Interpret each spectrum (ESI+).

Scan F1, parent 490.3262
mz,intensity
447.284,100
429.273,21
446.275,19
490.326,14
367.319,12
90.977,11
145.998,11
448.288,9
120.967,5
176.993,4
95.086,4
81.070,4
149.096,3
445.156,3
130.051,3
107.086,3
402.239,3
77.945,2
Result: Probably LPE O-18:0, C23H50NO6P, as [M+Na]+. It comes off at 7.0 min.
Peak formulas, by exact mass: 145.998 = C2H6NNaO3P+ | 367.319 = C21H44NaO3+ | 429.273 = C21H43NaO5P+ (C2H7NO lost) | 447.284 = C21H45NaO6P+ (C2H5N lost) | 490.326 = C23H50NNaO6P+ (precursor)

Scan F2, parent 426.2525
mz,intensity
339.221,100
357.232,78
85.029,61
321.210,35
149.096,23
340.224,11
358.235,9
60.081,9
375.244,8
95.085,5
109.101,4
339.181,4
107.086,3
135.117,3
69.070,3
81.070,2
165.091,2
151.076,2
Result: Fragments with one fitting formula: 149.096 C10H13O+, 85.029 C4H5O2+, 60.081 C3H10N+. It comes off at 7.0 min.

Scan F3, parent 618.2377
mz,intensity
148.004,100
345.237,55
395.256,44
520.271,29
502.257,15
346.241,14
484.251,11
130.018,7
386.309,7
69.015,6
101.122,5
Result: Tentatively 3-Sulfocholyltaurine, CC(CCC(=O)NCCS(=O)(=O)O)C1CCC2C3C(O)CC4CC(OS(=O)(=O)O)CCC4(C)C3CC(O)C12C or a related isomer (C26H45NO10S2, [M+Na]+). Class: Steroids and steroid derivatives. This scan alone may not settle the call. It comes off at 7.0 min.
Peak formulas, by exact mass: 148.004 = C2H7NNaO3S+ | 386.309 = C22H44NO2S+ | 520.271 = C26H43NNaO6S+ (H2O4S lost)
Ranked candidates for C26H45NO10S2 [M+Na]+: 3-Sulfocholyltaurine, CC(CCC(=O)NCCS(=O)(=O)O)C1CCC2C3C(O)CC4CC(OS(=O)(=O)O)CCC4(C)C3CC(O)C12C: 0.13 | CC(CCC(=O)NCCS(=O)(=O)O)C1CCC2C3C(OS(=O)(=O)O)CC4CC(O)CCC4(C)C3CC(O)C12C: 0.08 | CC(CCC(=O)NCCS(=O)(=O)O)C1CCC2C3C(OS(=O)(=O)O)C(O)C4CC(O)CCC4(C)C3CCC12C: 0.06 | none of these: 0.73

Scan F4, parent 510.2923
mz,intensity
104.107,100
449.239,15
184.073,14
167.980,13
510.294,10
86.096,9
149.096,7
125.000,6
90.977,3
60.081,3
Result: Fragments with one fitting formula: 149.096 C10H13O+, 104.107 C5H14NO+, 86.096 C5H12N+. It comes off at 7.0 min.

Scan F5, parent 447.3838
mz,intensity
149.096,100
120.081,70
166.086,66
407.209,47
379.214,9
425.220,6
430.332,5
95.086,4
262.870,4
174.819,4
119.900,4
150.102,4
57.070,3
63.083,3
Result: Fragments with one fitting formula: 149.096 C10H13O+, 120.081 C8H10N+. It comes off at 7.0 min.

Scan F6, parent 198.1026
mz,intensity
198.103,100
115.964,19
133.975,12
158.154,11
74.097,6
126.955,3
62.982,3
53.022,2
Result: Not annotated. It comes off at 7.0 min.

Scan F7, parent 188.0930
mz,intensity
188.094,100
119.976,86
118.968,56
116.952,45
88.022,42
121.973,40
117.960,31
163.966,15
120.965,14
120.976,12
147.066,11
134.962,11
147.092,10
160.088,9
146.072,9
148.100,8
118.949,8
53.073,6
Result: Ion formula probably C9H10N5+. The call may need more than this one scan. It comes off at 7.1 min.

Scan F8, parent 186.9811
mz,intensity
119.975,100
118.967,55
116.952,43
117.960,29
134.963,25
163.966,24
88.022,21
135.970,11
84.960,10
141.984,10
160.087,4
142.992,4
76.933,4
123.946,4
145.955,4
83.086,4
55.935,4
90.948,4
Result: Reads as inorganic or metal-containing ion. It comes off at 7.1 min.

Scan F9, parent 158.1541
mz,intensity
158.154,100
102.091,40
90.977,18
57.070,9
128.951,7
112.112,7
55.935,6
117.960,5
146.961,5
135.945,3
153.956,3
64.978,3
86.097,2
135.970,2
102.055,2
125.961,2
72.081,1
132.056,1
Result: C9H20NO+; most likely C9H19NO as [M+H]+. No structure assigned. It comes off at 7.1 min.
Peak formulas, by exact mass: 57.070 = C4H9+ | 86.097 = C5H12N+ (C4H8O lost) | 102.091 = C5H12NO+ (C4H8 lost) | 112.112 = C7H14N+ (C2H6O lost) | 158.154 = C9H20NO+ (precursor)

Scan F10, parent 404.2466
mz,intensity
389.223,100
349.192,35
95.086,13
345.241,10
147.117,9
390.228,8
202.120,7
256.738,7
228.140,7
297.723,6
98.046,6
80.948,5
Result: Fragments with one fitting formula: 147.117 C11H15+, 95.086 C7H11+. Candidate ion formulas, none certain: C20H38NO5S+ 0.26; C23H35ClN3O+ 0.08. It comes off at 7.1 min.

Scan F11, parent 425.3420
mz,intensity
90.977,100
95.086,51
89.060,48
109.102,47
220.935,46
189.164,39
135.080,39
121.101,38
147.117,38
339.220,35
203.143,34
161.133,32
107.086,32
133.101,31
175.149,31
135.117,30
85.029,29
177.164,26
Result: Ion formula probably C29H45O2+. This scan alone may not settle the call. It comes off at 7.1 min.
Peak formulas, by exact mass: 85.029 = C4H5O2+ | 95.086 = C7H11+ | 107.086 = C8H11+ | 109.102 = C8H13+ | 121.101 = C9H13+ | 133.101 = C10H13+ | 135.080 = C9H11O+ | 135.117 = C10H15+ | 147.117 = C11H15+ | 161.133 = C12H17+ | 175.149 = C13H19+ | 177.164 = C13H21+ | 189.164 = C14H21+ | 203.143 = C14H19O+

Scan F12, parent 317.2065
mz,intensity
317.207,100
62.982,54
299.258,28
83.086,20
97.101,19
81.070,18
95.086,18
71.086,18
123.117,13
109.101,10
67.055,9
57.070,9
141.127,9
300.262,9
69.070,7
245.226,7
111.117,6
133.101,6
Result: Fragments with one fitting formula: 141.127 C9H17O+, 133.101 C10H13+, 123.117 C9H15+, 111.117 C8H15+, 109.101 C8H13+, 97.101 C7H13+, 95.086 C7H11+, 83.086 C6H11+, 81.070 C6H9+, 71.086 C5H11+, 69.070 C5H9+, 67.055 C5H7+, 57.070 C4H9+. It comes off at 7.1 min.

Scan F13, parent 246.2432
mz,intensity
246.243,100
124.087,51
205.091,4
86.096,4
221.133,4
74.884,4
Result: Ion formula probably C14H32NO2+. It comes off at 7.1 min.

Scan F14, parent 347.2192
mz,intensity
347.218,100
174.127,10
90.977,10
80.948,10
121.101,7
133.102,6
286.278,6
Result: Ion formula probably C19H32NaO4+. Another ion of the same compound would help confirm this. It comes off at 7.1 min.

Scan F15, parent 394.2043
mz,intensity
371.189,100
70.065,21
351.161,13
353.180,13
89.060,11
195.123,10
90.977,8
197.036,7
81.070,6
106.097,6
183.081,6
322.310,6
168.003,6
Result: Fragments with one fitting formula: 106.097 C3H12N3O+, 89.060 C4H9O2+, 81.070 C6H9+, 70.065 C4H8N+. It comes off at 7.2 min.

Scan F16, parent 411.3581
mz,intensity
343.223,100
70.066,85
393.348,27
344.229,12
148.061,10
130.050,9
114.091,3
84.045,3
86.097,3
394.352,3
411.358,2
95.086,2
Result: Mass differences fit H2O to 393.348. Fragments with one fitting formula: 148.061 C5H10NO4+, 130.050 C5H8NO3+, 70.066 C4H8N+. It comes off at 7.2 min.

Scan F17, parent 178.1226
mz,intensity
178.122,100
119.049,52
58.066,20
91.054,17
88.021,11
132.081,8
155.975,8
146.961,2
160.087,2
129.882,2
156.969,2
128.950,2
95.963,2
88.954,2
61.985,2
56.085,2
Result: Ion formula C11H16NO+; adduct and structure open. This scan alone may not settle the call. It comes off at 7.2 min.
Peak formulas, by exact mass: 58.066 = C3H8N+ | 91.054 = C7H7+ (C4H9NO lost) | 119.049 = C8H7O+ (C3H9N lost) | 132.081 = C9H10N+ (C2H6O lost) | 178.122 = C11H16NO+ (precursor)
Ranked candidates for C11H16NO [M]+: trimethyl(phenacyl)azanium, C[N+](C)(C)CC(=O)c1ccccc1: 0.36 | (2-formylphenyl)methyl-trimethylazanium, C[N+](C)(C)Cc1ccccc1C=O: 0.24 | none of these: 0.40

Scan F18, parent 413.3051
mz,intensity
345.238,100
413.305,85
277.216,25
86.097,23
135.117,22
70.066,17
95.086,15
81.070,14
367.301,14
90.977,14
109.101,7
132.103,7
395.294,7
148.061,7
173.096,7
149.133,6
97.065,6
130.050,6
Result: Mass differences fit CH2O2 to 367.301. Fragments with one fitting formula: 149.133 C11H17+, 148.061 C5H10NO4+, 135.117 C10H15+, 132.103 C6H14NO2+, 130.050 C5H8NO3+, 109.101 C8H13+, 97.065 C6H9O+, 95.086 C7H11+, 86.097 C5H12N+, 81.070 C6H9+, 70.066 C4H8N+. It comes off at 7.2 min.

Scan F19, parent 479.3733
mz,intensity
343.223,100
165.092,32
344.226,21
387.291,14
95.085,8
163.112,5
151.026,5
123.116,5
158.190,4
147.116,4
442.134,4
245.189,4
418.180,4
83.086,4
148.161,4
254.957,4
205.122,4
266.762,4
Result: C29H51O5+; most likely C29H50O5 as [M+H]+. No structure assigned. Some main peaks are unassigned, so the spectrum may be mixed. It comes off at 7.2 min.

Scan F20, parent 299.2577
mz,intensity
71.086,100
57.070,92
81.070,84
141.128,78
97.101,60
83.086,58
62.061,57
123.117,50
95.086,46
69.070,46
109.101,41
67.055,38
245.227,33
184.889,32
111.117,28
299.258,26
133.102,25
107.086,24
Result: C18H35O3+; most likely C18H34O3 as [M+H]+. No structure assigned. It comes off at 7.2 min.
Peak formulas, by exact mass: 57.070 = C4H9+ | 67.055 = C5H7+ | 69.070 = C5H9+ | 71.086 = C5H11+ | 81.070 = C6H9+ | 83.086 = C6H11+ | 95.086 = C7H11+ | 97.101 = C7H13+ | 107.086 = C8H11+ | 109.101 = C8H13+ | 111.117 = C8H15+ | 123.117 = C9H15+ | 133.102 = C10H13+ | 141.128 = C9H17O+ | 245.227 = C18H29+ (3 H2O lost) | 299.258 = C18H35O3+ (precursor)
Ranked candidates for C18H34O3 [M+H]+: 9-Oxooctadecanoic acid, CCCCCCCCCC(=O)CCCCCCCC(=O)O: 0.46 | 10-Oxooctadecanoic acid, CCCCCCCCC(=O)CCCCCCCCC(=O)O: 0.05 | FA 18:1+1O, CCCCCCCCC1OC1CCCCCCCC(=O)O: 0.04 | none of these: 0.45

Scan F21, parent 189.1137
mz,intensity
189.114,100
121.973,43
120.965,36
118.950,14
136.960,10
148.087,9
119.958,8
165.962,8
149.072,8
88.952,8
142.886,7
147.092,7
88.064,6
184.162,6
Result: Reads as inorganic or metal-containing ion. It comes off at 7.2 min.

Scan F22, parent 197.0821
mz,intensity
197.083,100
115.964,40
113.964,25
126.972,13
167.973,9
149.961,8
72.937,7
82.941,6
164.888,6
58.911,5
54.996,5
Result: Reads as inorganic or metal-containing ion. This scan alone may not settle the call. It comes off at 7.3 min.

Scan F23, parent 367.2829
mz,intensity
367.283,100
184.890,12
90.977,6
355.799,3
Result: Ion formula probably C22H39O4+. This scan alone may not settle the call. It comes off at 7.3 min.

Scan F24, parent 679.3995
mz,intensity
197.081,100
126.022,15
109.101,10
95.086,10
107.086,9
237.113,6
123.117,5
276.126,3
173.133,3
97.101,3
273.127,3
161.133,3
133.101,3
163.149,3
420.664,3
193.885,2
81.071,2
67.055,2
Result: Ion formula probably C36H59N2O8S+. Another ion of the same compound would help confirm this. It comes off at 7.3 min.
Peak formulas, by exact mass: 95.086 = C7H11+ | 107.086 = C8H11+ | 109.101 = C8H13+ | 123.117 = C9H15+ | 126.022 = C2H8NO3S+ | 197.081 = C10H13O4+ | 237.113 = C13H17O4+

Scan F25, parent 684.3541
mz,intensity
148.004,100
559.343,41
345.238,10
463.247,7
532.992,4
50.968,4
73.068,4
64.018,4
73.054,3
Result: Ion formula probably C36H55NNaO8S+. Another ion of the same compound would help confirm this. It comes off at 7.3 min.
Peak formulas, by exact mass: 559.343 = C31H52NaO5S+
